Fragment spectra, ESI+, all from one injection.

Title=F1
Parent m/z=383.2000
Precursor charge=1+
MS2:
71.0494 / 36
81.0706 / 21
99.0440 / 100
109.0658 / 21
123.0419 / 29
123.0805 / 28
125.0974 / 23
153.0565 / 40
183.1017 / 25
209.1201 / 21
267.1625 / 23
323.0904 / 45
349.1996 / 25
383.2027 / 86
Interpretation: By mass alone: 109.0658 C7H9O+, 81.0706 C6H9+. No formula scored well. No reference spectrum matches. Retention 208 s.

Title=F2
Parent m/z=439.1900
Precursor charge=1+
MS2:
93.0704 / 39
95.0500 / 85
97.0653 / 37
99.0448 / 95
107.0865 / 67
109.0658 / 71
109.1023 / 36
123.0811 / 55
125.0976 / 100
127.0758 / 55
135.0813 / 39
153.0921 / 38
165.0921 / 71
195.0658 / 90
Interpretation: Best ion formula, uncertain: C20H32NaO9+. Another ion of the same compound would help confirm this. Retention 206 s.

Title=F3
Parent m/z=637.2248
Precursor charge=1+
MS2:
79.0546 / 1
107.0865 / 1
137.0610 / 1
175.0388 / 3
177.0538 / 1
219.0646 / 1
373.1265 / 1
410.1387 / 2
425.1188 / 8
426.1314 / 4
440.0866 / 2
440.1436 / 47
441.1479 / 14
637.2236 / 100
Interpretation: [M+Na]+ of C32H38O12; a weak lead is COc1ccc(C(O)C(CO)Oc2c(OC)cc(C3OCC4C(c5cc(OC)c(O)c(OC)c5)OCC34)cc2OC)cc1O or something close to it. Likely class: Furanoid lignans. Retention 205 s.
Structure candidates for C32H38O12 [M+Na]+, most likely first: buddlenol C, COc1cc(C(O)C(CO)Oc2c(OC)cc(C3OCC4C(c5cc(OC)c(O)c(OC)c5)OCC34)cc2OC)ccc1O: 30%; COc1cc(C(O)C(OC)Oc2c(OC)cc(C3OCC4C(c5cc(OC)c(O)c(OC)c5)OCC34)cc2OC)ccc1O: 11%; COc1cc(C2OCC3C(c4cc(OC)c(OC(CO)C(O)c5cccc(O)c5OC)c(OC)c4)OCC23)cc(OC)c1O: 7%; COc1ccc(C(O)C(CO)Oc2c(OC)cc(C3OCC4C(c5cc(OC)c(O)c(OC)c5)OCC34)cc2OC)cc1O: 7%; COc1cc(C(O)C(CO)Oc2c(OC)cc(C3OC(c4cc(OC)c(O)c(OC)c4)C4COCC34)cc2OC)ccc1O: 3%; not listed: 42%

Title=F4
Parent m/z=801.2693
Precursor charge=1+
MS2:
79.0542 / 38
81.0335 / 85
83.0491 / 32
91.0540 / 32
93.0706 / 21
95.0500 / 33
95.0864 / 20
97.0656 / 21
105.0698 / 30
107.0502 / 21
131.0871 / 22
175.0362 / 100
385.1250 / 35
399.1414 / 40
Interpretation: Tentatively COc1cc(C(O)C(CO)Oc2ccc(C(O)C(CO)Oc3c(OC)cc(C4Oc5c(OC)cc(C=CC=O)cc5C4CO)cc3OC)cc2OC)ccc1O (C41H46O15, [M+Na]+). A better scan would help confirm this. Retention 205 s.
Structure candidates for C41H46O15 [M+Na]+, most likely first: COc1cc(C(O)C(CO)Oc2ccc(C(O)C(CO)Oc3c(OC)cc(C4Oc5c(OC)cc(C=CC=O)cc5C4CO)cc3OC)cc2OC)ccc1O: 51%; not listed: 49%

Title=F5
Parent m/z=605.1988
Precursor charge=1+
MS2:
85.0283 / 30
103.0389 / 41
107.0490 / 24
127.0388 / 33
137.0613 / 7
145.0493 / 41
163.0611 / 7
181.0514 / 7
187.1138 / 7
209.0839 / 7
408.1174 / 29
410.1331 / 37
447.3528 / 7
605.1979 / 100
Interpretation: By mass alone: 103.0389 C4H7O3+, 85.0283 C4H5O2+. No formula scored well. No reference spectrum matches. Retention 206 s.

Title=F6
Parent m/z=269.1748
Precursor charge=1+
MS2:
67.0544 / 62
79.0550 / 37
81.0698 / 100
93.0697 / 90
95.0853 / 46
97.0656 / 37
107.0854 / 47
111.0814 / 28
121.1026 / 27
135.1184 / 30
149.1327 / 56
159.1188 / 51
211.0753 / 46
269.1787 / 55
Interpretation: By mass alone: 149.1327 C11H17+, 107.0854 C8H11+, 97.0656 C6H9O+, 95.0853 C7H11+, 93.0697 C7H9+, 81.0698 C6H9+, 79.0550 C6H7+, 67.0544 C5H7+. Formula candidates: C15H25O4+ 0.87. Top candidate: [M+H]+ of C15H24O4. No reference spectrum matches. Retention 209 s.

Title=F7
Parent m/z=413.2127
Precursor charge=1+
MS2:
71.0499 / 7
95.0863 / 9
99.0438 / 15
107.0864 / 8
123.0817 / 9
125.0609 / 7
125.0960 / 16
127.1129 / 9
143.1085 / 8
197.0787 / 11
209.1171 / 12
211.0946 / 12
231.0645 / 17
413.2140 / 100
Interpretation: Likely formula C19H34O8 ([M+Na]+, ion C19H34NaO8+). A better scan would help confirm this. Retention 208 s.

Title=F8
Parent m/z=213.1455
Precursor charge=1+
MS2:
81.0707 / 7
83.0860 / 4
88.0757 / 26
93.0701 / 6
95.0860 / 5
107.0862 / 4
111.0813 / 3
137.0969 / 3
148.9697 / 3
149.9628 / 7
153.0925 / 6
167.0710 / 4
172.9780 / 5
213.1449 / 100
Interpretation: Composition C10H22NaO3+; not identified further. Another ion of the same compound would help confirm this. Retention 206 s.

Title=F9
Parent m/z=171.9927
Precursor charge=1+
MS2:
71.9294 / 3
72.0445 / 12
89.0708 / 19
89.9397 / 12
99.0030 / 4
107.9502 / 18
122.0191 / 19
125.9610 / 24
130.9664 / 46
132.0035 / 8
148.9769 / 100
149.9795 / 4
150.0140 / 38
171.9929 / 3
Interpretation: Reads as inorganic or metal-containing ion. Retention 208 s.

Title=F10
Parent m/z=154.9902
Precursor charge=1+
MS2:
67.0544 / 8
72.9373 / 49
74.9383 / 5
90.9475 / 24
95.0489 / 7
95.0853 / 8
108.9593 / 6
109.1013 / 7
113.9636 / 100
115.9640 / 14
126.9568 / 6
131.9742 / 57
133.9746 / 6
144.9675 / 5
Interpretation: Reads as inorganic or metal-containing ion. Retention 209 s.

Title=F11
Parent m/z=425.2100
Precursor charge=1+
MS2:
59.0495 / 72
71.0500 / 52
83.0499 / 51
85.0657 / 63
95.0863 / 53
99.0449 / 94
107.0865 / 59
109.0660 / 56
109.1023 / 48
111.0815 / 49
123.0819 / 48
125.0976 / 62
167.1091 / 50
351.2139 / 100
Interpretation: By mass alone: 109.0660 C7H9O+, 107.0865 C8H11+, 99.0449 C5H7O2+, 95.0863 C7H11+, 85.0657 C5H9O+, 83.0499 C5H7O+, 71.0500 C4H7O+, 59.0495 C3H7O+. No formula scored well. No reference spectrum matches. Retention 210 s.

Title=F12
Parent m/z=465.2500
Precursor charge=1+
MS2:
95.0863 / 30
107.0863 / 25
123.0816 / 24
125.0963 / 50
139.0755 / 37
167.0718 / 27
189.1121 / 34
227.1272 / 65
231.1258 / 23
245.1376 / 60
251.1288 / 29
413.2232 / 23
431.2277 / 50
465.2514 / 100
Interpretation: By mass alone: 123.0816 C8H11O+, 107.0863 C8H11+, 95.0863 C7H11+. No formula scored well. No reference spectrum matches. Retention 204 s.

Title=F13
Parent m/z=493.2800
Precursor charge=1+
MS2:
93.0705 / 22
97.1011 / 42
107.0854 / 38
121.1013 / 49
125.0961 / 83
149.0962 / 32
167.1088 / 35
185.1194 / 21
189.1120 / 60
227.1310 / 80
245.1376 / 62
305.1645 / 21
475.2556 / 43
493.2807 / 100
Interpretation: By mass alone: 121.1013 C9H13+, 107.0854 C8H11+, 97.1011 C7H13+, 93.0705 C7H9+. No formula scored well. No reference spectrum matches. Retention 209 s.

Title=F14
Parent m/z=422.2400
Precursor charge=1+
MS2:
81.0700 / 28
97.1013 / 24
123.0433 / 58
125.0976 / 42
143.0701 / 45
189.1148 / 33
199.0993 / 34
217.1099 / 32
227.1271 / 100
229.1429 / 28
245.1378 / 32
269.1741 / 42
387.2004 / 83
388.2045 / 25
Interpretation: Mass differences fit H2O + NH3 to 387.2004. Best ion formula, uncertain: C19H36NO9+. Retention 209 s.

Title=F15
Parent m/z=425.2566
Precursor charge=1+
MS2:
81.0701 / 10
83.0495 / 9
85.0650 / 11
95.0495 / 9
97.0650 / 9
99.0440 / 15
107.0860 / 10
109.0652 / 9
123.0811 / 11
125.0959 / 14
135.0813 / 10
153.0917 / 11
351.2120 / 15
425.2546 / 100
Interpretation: By mass alone: 135.0813 C9H11O+, 123.0811 C8H11O+, 107.0860 C8H11+, 81.0701 C6H9+. No formula scored well. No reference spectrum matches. Retention 202 s.

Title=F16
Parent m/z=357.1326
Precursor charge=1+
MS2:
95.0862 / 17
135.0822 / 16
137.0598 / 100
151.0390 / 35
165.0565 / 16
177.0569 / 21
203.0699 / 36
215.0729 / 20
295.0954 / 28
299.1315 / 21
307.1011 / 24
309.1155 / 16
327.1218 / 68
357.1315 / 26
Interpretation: Mass differences fit CH2O to 327.1218. Likely formula C20H20O6 ([M+H]+, ion C20H21O6+). Retention 209 s.
Structure candidates for C20H20O6 [M+H]+, most likely first: Balanophonin, COc1cc(C2Oc3c(OC)cc(C=CC=O)cc3C2CO)ccc1O: 15%; not listed: 85%

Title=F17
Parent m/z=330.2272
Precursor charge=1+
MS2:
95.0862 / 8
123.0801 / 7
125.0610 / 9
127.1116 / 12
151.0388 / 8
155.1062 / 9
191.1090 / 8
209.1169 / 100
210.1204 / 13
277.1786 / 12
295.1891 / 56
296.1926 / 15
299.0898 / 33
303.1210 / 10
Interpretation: Mass differences fit H2O + NH3 to 295.1891. Likely formula C17H28O5 ([M+NH4]+, ion C17H32NO5+). Much of the strong signal is not assigned to this ion. Retention 203 s.

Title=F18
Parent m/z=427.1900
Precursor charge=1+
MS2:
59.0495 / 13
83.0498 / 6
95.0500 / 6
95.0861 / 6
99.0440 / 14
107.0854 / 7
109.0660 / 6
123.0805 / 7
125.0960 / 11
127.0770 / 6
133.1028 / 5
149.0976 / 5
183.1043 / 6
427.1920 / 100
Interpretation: Best ion formula, uncertain: C19H32NaO9+. Retention 207 s.

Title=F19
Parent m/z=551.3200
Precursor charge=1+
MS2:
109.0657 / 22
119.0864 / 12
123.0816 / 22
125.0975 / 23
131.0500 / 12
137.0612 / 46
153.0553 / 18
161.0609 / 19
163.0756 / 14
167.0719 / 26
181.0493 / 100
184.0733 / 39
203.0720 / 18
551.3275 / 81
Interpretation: By mass alone: 123.0816 C8H11O+, 119.0864 C9H11+, 109.0657 C7H9O+. No formula scored well. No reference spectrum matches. Retention 210 s.

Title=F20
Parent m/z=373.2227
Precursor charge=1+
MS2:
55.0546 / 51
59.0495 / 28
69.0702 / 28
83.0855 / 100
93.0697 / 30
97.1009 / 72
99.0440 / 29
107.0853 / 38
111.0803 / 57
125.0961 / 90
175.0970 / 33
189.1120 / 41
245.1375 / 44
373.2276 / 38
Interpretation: Best ion formula, uncertain: C19H33O7+. Retention 210 s.

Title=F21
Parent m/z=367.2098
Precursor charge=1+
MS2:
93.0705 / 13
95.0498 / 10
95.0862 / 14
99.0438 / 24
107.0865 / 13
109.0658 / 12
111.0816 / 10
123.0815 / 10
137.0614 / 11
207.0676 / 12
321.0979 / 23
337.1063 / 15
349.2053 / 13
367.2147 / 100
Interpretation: By mass alone: 123.0815 C8H11O+, 111.0816 C7H11O+, 109.0658 C7H9O+, 107.0865 C8H11+, 95.0862 C7H11+, 95.0498 C6H7O+, 93.0705 C7H9+. No formula scored well. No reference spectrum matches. Retention 204 s.

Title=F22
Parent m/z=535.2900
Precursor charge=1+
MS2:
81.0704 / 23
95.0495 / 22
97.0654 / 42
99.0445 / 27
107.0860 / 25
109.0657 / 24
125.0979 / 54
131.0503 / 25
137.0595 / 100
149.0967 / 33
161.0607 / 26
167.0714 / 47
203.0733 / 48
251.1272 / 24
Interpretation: By mass alone: 149.0967 C10H13O+, 109.0657 C7H9O+, 107.0860 C8H11+, 97.0654 C6H9O+, 81.0704 C6H9+. No formula scored well. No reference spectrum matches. Retention 210 s.

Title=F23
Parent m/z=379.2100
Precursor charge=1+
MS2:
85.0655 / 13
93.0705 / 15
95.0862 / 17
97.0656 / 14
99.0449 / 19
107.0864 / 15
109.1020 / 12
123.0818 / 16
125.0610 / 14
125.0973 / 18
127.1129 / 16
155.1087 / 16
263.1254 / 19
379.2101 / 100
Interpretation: By mass alone: 127.1129 C8H15O+, 109.1020 C8H13+, 107.0864 C8H11+, 99.0449 C5H7O2+, 97.0656 C6H9O+, 95.0862 C7H11+, 93.0705 C7H9+, 85.0655 C5H9O+. No formula scored well. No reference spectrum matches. Retention 208 s.

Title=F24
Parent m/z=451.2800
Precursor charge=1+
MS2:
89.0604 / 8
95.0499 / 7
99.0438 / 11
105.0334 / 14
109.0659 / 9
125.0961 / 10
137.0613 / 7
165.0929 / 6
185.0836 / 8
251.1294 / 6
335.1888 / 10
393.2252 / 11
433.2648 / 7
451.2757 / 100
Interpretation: Best ion formula, uncertain: C24H39N2O6+. Retention 207 s.

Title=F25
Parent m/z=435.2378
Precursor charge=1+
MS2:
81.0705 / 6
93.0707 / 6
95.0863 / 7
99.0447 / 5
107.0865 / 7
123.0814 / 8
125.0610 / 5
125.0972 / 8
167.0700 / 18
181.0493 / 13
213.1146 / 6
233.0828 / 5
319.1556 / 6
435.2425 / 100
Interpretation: By mass alone: 125.0972 C8H13O+, 123.0814 C8H11O+, 107.0865 C8H11+, 99.0447 C5H7O2+, 95.0863 C7H11+, 93.0707 C7H9+, 81.0705 C6H9+. No formula scored well. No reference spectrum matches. Retention 204 s.

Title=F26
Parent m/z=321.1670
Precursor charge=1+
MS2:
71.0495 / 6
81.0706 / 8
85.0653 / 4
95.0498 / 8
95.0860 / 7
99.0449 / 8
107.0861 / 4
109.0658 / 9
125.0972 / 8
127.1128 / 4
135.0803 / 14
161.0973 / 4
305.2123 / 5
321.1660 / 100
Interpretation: Likely formula C16H26O5 ([M+Na]+, ion C16H26NaO5+). Retention 203 s.

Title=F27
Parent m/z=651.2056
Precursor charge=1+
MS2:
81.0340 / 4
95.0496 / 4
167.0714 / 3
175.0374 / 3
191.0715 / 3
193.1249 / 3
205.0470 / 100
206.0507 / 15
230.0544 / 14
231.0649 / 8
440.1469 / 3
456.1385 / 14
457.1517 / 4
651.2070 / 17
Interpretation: Best ion formula, uncertain: C32H36NaO13+. Another ion of the same compound would help confirm this. Retention 201 s.

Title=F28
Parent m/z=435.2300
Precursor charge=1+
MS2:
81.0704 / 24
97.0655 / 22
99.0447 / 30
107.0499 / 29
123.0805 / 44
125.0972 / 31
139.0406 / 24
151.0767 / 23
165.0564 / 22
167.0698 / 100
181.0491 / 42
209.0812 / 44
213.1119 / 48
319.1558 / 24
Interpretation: By mass alone: 125.0972 C8H13O+, 107.0499 C7H7O+, 99.0447 C5H7O2+, 97.0655 C6H9O+, 81.0704 C6H9+. No formula scored well. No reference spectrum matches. Retention 202 s.

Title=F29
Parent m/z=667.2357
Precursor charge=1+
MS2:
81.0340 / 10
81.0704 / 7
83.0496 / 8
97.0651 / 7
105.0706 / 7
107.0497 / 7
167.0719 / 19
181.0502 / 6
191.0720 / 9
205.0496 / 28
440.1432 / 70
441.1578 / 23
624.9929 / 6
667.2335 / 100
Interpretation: Likely formula C33H40O13 ([M+Na]+, ion C33H40NaO13+). Likely class: Furanoid lignans. Retention 203 s.
Structure candidates for C33H40O13 [M+Na]+, most likely first: COc1cc(C2OCC3C(c4cc(OC)c(OC(CO)C(O)c5ccc(OC)c(O)c5OC)c(OC)c4)OCC23)cc(OC)c1O: 38%; COc1cc(C(O)C(CO)Oc2c(OC)cc(C3OCC4C(c5cc(OC)c(O)c(OC)c5)OCC34)cc2OC)cc(OC)c1O: 20%; not listed: 42%

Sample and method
Species: Homo sapiens
MS platform: Q Exactive
Preparation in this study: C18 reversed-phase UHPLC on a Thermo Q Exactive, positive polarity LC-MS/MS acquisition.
Material: feces
Method: C18 RP-UHPLC, positive mode, Q Exactive
Project: ONR HumanStudy
